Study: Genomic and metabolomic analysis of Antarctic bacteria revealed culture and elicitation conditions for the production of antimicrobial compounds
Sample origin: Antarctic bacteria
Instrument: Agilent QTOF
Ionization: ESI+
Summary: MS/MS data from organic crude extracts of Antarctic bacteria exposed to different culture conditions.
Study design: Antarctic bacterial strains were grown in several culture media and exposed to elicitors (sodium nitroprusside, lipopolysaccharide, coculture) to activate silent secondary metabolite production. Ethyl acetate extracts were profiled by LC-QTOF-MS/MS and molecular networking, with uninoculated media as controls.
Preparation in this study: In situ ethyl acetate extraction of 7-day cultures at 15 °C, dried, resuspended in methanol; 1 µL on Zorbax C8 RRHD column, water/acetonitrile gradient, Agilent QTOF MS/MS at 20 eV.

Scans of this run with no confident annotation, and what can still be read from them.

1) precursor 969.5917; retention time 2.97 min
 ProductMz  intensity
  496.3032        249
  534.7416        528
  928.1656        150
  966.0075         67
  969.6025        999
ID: Best ion formula, uncertain: C56H88N2NaO6P2+. Another ion of the same compound would help confirm this.

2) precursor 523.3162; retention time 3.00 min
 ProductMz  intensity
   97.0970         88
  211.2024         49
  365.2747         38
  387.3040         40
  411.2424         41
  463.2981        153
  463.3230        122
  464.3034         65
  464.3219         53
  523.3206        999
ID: Losses from the precursor: C2H4O2 to 463.2981.

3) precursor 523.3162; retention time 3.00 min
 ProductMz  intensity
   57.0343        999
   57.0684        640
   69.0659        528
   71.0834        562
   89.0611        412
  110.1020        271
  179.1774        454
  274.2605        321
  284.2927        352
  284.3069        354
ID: Small ions: 57.0684 C4H9+, 57.0343 C3H5O+.
